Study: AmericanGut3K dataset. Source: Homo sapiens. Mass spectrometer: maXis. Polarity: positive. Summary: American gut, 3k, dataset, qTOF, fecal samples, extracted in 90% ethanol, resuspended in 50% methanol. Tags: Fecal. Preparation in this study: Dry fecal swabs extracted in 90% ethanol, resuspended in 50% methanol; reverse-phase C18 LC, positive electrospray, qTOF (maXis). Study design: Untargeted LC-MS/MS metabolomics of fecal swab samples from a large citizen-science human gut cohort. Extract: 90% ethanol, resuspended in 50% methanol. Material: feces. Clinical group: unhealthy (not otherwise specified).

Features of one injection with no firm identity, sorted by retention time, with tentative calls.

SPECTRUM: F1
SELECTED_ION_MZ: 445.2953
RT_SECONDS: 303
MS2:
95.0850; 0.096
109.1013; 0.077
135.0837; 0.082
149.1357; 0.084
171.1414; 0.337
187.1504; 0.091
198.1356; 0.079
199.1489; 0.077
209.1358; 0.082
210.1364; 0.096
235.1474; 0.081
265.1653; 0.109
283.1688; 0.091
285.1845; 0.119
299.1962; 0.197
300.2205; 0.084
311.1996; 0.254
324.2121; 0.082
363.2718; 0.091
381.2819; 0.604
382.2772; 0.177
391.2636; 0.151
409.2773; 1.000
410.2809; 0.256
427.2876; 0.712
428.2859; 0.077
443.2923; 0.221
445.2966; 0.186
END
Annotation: Ion formula probably C27H41O5+.

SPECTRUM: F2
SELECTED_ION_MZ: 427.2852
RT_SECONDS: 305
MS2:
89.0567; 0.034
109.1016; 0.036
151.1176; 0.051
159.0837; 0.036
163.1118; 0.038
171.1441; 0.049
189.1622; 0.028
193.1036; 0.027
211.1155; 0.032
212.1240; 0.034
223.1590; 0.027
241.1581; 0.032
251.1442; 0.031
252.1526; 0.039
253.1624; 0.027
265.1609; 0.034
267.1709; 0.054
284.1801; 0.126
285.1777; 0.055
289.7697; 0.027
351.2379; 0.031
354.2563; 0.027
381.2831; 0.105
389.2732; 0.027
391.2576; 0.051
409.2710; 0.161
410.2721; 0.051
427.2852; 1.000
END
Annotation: Ion formula probably C27H39O4+. A better scan would help confirm this.

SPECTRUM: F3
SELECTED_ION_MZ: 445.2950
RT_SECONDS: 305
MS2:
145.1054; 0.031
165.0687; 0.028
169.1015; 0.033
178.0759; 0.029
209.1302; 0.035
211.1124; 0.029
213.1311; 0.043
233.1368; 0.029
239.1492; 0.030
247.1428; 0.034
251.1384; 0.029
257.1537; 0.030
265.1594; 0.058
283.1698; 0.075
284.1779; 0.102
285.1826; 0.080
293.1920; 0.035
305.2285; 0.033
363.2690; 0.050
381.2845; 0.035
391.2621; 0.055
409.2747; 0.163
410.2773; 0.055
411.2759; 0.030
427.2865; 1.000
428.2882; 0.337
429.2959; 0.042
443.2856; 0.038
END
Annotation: Ion formula probably C27H41O5+. A better scan would help confirm this.

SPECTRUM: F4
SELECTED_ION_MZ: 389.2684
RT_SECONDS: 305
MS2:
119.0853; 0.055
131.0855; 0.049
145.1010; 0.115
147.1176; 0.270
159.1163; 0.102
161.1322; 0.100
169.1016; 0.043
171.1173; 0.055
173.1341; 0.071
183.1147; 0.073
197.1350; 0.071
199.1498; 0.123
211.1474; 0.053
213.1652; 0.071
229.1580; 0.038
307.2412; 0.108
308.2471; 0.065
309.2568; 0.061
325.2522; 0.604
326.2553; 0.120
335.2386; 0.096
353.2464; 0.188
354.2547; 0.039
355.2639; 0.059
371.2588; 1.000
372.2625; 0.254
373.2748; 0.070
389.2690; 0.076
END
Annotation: Tentatively 3,12-Diketocholanic acid, CC(CCC(=O)O)C1CCC2C3CCC4CC(=O)CCC4(C)C3CC(=O)C12C or a related isomer (C24H36O4, [M+H]+). (p = 0.51).
Possible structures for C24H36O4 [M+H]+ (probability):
- 3,12-Diketocholanic acid, CC(CCC(=O)O)C1CCC2C3CCC4CC(=O)CCC4(C)C3CC(=O)C12C (0.32)
- 7,12-Dioxo-5beta-cholan-24-oic acid, CC(CCC(=O)O)C1CCC2C3C(=O)CC4CCCCC4(C)C3CC(=O)C12C (0.05)
- something else (0.63)
Peaks:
- 119.0853 C9H11+
- 131.0855 C10H11+
- 145.1010 C11H13+
- 147.1176 C11H15+
- 159.1163 C12H15+
- 161.1322 C12H17+
- 169.1016 C13H13+
- 171.1173 C13H15+
- 211.1474 C16H19+
- 307.2412 C23H31+ (loss of CH6O4)
- 309.2568 C23H33+ (loss of CH4O4)
- 325.2522 C23H33O+ (loss of CH2O2 + H2O)
- 353.2464 C24H33O2+ (loss of 2 H2O)
- 371.2588 C24H35O3+ (loss of H2O)
- 389.2690 precursor

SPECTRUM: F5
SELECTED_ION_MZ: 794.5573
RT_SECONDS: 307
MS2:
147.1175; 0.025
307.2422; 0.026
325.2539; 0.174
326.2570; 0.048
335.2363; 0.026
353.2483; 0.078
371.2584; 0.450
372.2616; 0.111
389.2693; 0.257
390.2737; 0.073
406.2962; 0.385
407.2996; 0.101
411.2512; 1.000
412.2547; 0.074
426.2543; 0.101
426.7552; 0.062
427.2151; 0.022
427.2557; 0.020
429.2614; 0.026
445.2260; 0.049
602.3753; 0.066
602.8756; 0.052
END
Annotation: Ion formula C48H76NO8+; adduct and structure open. This ion alone may not settle the call.

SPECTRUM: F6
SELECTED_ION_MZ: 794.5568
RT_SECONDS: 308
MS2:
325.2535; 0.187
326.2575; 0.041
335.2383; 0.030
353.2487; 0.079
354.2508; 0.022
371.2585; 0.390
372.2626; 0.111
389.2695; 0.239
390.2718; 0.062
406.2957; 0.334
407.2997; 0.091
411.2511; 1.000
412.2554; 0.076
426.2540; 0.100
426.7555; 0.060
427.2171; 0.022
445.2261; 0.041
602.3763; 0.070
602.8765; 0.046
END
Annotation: Ion formula C48H76NO8+; adduct and structure open. This ion alone may not settle the call. (p = 0.91).
Peaks:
- 325.2535 C23H33O+
- 371.2585 C24H35O3+
- 389.2695 C24H37O4+
- 406.2957 C24H40NO4+
- 426.2540 C30H34O2+•

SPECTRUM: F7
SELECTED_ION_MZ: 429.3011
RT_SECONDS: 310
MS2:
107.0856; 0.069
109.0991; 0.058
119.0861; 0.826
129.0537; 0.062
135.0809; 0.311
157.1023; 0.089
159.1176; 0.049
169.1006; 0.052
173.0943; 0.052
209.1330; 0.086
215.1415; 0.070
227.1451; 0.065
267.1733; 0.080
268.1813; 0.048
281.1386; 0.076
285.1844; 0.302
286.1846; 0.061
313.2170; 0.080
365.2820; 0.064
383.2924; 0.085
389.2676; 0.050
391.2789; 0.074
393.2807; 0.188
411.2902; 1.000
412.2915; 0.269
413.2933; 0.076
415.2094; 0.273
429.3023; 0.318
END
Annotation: C27H41O4+; most likely C27H40O4 as [M+H]+. No structure assigned. (p = 0.81).
Peaks:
- 107.0856 C8H11+
- 119.0861 C9H11+
- 129.0537 C6H9O3+
- 135.0809 C9H11O+
- 159.1176 C12H15+
- 169.1006 C13H13+
- 209.1330 C16H17+
- 267.1733 C19H23O+
- 285.1844 C19H25O2+
- 313.2170 C21H29O2+
- 389.2676 C24H37O4+ (loss of C3H4)
- 411.2902 C27H39O3+ (loss of H2O)
- 429.3023 precursor

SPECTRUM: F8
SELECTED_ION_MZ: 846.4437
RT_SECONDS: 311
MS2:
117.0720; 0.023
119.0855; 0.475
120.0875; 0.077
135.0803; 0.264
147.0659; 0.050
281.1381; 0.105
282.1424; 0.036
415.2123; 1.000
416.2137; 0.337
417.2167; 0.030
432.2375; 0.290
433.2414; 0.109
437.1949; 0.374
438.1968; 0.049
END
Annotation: Ion formula probably C48H64NO12+. This ion alone may not settle the call. (p = 0.75).
Peaks:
- 119.0855 C9H11+
- 135.0803 C9H11O+
- 147.0659 C6H11O4+
- 281.1381 C15H21O5+
- 415.2123 C24H31O6+
- 432.2375 C24H34NO6+
- 437.1949 C26H29O6+

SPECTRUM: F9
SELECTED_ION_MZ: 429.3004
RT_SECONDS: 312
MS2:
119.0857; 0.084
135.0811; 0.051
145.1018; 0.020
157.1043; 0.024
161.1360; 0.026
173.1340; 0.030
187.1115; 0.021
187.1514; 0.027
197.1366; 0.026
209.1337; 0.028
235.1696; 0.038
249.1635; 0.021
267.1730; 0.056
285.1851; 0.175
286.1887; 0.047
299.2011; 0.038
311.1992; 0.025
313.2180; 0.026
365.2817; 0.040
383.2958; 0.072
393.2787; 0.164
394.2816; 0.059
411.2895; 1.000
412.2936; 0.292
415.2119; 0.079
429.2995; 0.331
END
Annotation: C27H41O4+; most likely C27H40O4 as [M+H]+. No structure assigned. (p = 0.82).
Peaks:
- 119.0857 C9H11+
- 135.0811 C9H11O+
- 285.1851 C19H25O2+
- 393.2787 C27H37O2+ (loss of 2 H2O)
- 411.2895 C27H39O3+ (loss of H2O)
- 429.2995 precursor

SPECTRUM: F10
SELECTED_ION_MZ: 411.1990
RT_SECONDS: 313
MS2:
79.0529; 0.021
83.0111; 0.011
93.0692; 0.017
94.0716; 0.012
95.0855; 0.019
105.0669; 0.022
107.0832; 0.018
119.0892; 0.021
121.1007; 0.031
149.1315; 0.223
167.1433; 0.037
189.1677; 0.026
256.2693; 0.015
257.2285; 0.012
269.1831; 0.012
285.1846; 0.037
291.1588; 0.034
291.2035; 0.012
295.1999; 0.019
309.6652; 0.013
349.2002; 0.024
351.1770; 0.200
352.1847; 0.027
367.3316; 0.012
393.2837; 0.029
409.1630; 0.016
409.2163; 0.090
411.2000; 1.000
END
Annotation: Ion formula probably C19H32NaO8+. A better scan would help confirm this. (p = 0.82).
Peaks:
- 83.0111 C2H4NaO2+
- 93.0692 C7H9+
- 95.0855 C7H11+
- 121.1007 C9H13+
- 149.1315 C11H17+
- 167.1433 C11H19O+
- 291.1588 C17H23O4+
- 351.1770 C17H28NaO6+ (loss of C2H4O2)
- 411.2000 precursor

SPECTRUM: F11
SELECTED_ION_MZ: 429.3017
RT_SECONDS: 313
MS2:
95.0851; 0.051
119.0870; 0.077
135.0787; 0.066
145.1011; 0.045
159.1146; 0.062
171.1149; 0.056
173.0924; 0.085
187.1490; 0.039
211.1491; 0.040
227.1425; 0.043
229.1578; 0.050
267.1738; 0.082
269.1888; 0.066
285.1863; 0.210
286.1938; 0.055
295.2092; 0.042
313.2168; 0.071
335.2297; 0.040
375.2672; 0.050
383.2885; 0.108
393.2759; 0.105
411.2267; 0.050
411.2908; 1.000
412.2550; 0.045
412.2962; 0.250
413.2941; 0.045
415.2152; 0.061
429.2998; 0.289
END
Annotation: Ion formula probably C27H41O4+. A better scan would help confirm this.

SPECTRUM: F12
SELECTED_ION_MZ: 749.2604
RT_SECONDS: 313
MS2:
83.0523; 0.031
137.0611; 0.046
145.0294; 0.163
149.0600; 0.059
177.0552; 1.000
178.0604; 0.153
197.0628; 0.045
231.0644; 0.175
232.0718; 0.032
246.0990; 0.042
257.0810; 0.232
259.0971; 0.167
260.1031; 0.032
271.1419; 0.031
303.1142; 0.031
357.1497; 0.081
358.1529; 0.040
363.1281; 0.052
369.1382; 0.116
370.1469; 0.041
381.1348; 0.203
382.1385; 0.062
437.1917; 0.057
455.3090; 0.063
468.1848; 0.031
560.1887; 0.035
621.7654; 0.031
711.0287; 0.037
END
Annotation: Ion formula probably C43H41O12+. (p = 0.53).
Peaks:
- 149.0600 C9H9O2+
- 177.0552 C10H9O3+
- 231.0644 C13H11O4+
- 257.0810 C15H13O4+
- 259.0971 C15H15O4+
- 363.1281 C15H23O10+
- 369.1382 C14H25O11+

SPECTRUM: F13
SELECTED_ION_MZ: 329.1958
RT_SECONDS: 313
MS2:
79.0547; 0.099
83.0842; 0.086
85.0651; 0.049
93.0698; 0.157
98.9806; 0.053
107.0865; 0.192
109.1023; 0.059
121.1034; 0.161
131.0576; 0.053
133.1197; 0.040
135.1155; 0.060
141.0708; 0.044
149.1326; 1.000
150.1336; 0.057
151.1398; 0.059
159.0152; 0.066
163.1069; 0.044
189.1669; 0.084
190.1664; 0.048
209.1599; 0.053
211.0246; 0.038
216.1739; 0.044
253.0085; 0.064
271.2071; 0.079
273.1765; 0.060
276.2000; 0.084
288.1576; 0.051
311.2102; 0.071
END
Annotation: Ion formula probably C17H29O6+. (p = 0.79).
Peaks:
- 79.0547 C6H7+
- 85.0651 C5H9O+
- 93.0698 C7H9+
- 107.0865 C8H11+
- 141.0708 C11H9+
- 149.1326 C11H17+

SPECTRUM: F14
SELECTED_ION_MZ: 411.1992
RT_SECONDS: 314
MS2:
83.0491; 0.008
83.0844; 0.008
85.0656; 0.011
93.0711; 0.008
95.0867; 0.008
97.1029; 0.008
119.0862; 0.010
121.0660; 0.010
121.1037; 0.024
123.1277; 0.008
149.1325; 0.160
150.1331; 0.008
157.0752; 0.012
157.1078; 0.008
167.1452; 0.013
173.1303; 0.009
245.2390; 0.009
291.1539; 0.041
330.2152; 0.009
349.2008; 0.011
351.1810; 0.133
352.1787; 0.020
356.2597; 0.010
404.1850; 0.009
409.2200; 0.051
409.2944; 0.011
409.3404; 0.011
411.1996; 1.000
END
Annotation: Ion formula C19H32NaO8+; adduct and structure open. A better scan would help confirm this. (p = 0.92).
Peaks:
- 83.0491 C5H7O+
- 85.0656 C5H9O+
- 119.0862 C9H11+
- 149.1325 C11H17+
- 351.1810 C19H27O6+ (loss of H5NaO2)
- 411.1996 precursor

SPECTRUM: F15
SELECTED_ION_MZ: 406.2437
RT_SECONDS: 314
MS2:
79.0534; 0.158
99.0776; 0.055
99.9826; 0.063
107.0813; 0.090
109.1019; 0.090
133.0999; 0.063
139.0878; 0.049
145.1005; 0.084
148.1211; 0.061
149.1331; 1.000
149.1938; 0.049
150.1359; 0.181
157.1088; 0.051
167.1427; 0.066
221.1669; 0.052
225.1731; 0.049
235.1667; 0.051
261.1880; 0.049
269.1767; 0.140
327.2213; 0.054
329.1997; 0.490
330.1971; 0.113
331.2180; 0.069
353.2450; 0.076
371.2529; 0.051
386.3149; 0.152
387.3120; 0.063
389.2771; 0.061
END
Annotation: Ion formula probably C19H36NO8+. A better scan would help confirm this. (p = 0.89).
Peaks:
- 79.0534 C6H7+
- 109.1019 C8H13+
- 145.1005 C11H13+
- 149.1331 C11H17+
- 167.1427 C11H19O+
- 269.1767 C18H23NO+•

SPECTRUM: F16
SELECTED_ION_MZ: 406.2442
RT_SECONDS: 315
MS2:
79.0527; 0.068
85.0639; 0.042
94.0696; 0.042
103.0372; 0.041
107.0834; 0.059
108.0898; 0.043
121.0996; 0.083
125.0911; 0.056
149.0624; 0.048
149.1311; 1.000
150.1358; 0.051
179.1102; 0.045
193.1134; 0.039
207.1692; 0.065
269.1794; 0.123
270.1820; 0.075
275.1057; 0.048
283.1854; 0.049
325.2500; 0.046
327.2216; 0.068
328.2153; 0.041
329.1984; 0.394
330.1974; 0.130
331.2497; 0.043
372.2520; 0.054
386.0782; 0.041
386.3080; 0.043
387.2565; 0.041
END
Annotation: Ion formula probably C19H36NO8+. A better scan would help confirm this.

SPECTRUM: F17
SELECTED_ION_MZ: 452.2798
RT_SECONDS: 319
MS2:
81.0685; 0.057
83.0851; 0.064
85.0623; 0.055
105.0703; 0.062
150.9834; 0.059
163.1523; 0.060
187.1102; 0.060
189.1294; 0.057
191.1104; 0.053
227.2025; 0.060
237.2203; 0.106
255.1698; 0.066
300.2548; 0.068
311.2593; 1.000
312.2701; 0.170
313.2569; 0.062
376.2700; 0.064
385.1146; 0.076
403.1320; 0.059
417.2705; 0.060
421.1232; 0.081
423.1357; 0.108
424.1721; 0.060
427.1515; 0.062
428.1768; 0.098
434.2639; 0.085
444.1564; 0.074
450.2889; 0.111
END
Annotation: Ion formula probably C28H38NO4+.

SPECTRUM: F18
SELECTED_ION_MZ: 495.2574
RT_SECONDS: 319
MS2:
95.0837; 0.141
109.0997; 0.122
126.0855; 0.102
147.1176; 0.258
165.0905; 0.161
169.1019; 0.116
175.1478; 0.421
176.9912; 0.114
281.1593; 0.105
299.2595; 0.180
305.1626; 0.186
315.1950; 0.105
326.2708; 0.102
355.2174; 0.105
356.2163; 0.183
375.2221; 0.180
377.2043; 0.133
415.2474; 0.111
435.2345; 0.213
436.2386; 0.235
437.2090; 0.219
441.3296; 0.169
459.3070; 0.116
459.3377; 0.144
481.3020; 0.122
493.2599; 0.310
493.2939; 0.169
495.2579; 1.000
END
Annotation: Ion formula probably C24H40NaO9+. A better scan would help confirm this.

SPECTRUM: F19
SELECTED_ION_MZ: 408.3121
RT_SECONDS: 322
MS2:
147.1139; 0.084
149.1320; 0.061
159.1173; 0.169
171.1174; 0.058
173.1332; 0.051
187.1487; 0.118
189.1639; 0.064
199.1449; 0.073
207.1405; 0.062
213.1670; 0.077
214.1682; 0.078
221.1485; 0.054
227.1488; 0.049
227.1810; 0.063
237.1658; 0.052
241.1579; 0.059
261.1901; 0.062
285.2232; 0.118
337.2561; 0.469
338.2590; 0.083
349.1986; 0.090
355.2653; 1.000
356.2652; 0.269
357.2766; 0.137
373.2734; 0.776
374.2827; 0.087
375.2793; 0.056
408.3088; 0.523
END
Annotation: Ion formula C24H42NO4+; adduct and structure open. A better scan would help confirm this.
